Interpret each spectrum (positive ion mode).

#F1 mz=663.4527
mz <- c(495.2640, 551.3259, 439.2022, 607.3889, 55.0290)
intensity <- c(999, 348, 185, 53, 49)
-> Likely Tris(2,4-di-tert-butylphenyl)phosphate, CC(C)(C)c1ccc(OP(=O)(Oc2ccc(C(C)(C)C)cc2C(C)(C)C)Oc2ccc(C(C)(C)C)cc2C(C)(C)C)c(C(C)(C)C)c1 (C42H63O4P, [M+H]+). Class: Organic phosphoric acids and derivatives. Elutes at 12.8 min.
Peaks: 607.3889: C38H56O4P+ (loss of C4H8) | 551.3259: C34H48O4P+ | 495.2640: C30H40O4P+ | 439.2022: C26H32O4P+
Chance of each structure for C42H63O4P [M+H]+: Tris(2,4-di-tert-butylphenyl)phosphate, CC(C)(C)c1ccc(OP(=O)(Oc2ccc(C(C)(C)C)cc2C(C)(C)C)Oc2ccc(C(C)(C)C)cc2C(C)(C)C)c(C(C)(C)C)c1, p=78% | tris(3,5-ditert-butylphenyl) phosphate, CC(C)(C)c1cc(OP(=O)(Oc2cc(C(C)(C)C)cc(C(C)(C)C)c2)Oc2cc(C(C)(C)C)cc(C(C)(C)C)c2)cc(C(C)(C)C)c1, p=4% | something else, p=18%

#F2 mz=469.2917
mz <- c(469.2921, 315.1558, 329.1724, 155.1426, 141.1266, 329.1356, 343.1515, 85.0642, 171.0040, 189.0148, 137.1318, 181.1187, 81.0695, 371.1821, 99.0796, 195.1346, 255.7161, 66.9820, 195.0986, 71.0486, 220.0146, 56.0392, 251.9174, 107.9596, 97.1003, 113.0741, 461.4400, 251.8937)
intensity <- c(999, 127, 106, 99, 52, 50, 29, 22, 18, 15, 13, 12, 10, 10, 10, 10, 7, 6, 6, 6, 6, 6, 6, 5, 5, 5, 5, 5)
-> Ion formula probably C27H42NaO5+. Elutes at 11.2 min.
Peaks: 469.2921: C27H42NaO5+ (precursor) | 371.1821: C20H28NaO5+ (loss of C7H14) | 343.1515: C18H24NaO5+ | 329.1356: C17H22NaO5+ | 315.1558: C17H24NaO4+ | 195.1346: C10H20NaO2+ | 195.0986: C9H16NaO3+ | 189.0148: C8H6NaO4+ | 181.1187: C9H18NaO2+ | 155.1426: C10H19O+ | 141.1266: C9H17O+ | 137.1318: C10H17+ | 99.0796: C6H11O+ | 97.1003: C7H13+ | 85.0642: C5H9O+ | 81.0695: C6H9+ | 71.0486: C4H7O+

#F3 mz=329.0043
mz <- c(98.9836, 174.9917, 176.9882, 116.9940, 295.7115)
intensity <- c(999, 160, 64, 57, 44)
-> Ion formula probably C9H19Cl3O4P+. The selected precursor is its M+2 isotope peak. Elutes at 8.3 min.

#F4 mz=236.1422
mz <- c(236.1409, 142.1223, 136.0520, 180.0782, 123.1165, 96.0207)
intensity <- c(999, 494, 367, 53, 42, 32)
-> Precursor loses C4H8 to 180.0782. Fragments with one fitting formula: 142.1223 C8H16NO+. No formula scored well. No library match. Elutes at 6.0 min.

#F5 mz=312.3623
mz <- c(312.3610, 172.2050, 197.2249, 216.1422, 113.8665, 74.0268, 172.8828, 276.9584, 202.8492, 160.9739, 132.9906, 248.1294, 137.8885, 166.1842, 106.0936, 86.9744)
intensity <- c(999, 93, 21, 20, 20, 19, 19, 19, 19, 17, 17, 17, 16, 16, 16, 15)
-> Ion formula probably C21H46N+. Elutes at 9.3 min.

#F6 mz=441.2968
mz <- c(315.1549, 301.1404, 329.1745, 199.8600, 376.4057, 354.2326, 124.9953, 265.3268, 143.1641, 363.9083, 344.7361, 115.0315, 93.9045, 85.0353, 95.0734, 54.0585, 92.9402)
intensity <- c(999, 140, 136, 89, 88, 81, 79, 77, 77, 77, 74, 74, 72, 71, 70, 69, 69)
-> Likely formula C26H42O4 ([M+Na]+, ion C26H42NaO4+). Class: Benzene and substituted derivatives. Elutes at 12.1 min.
Peaks: 315.1549: C17H24NaO4+ | 301.1404: C16H22NaO4+
Chance of each structure for C26H42O4 [M+Na]+: Diisononyl phthalate, CC(C)CCCCCCOC(=O)c1ccccc1C(=O)OCCCCCCC(C)C, p=30% | something else, p=70%

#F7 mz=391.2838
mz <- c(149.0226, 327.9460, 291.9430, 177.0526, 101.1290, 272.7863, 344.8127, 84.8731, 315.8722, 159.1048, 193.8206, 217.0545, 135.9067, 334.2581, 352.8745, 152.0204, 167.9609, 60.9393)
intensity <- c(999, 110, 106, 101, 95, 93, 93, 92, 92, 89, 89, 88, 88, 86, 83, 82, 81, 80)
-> Tentatively Dioctyl Phthalate, CCCCCCCCOC(=O)c1ccccc1C(=O)OCCCCCCCC or a related isomer (C24H38O4, [M+H]+). Elutes at 11.4 min.
Peaks: 149.0226: C8H5O3+
Chance of each structure for C24H38O4 [M+H]+: Dioctyl Phthalate, CCCCCCCCOC(=O)c1ccccc1C(=O)OCCCCCCCC, p=4% | Diisooctyl phthalate, CC(C)CCCCCOC(=O)c1ccccc1C(=O)OCCCCCC(C)C, p=3% | Di-n-2-propylpentylphthalate, CCCC(CCC)COC(=O)c1ccccc1C(=O)OCC(CCC)CCC, p=3% | something else, p=90%

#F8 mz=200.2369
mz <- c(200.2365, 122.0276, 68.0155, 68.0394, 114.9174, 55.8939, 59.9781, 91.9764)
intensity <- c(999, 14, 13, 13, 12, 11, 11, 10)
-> Ion formula probably C13H30N+. Elutes at 7.7 min.

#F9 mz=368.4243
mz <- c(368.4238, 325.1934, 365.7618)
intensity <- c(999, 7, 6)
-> The ion is C25H54N+. A better scan would help confirm this. Elutes at 13.5 min.

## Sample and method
Source given for the study: environmental samples
MS platform: Q Exactive
Study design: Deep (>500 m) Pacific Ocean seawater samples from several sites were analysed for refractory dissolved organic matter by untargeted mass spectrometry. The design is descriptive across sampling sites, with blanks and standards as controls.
This injection: material: deep seawater dissolved organic matter; setting: GOSHIP cruise, Pacific, deep water (>500 m)
Dataset: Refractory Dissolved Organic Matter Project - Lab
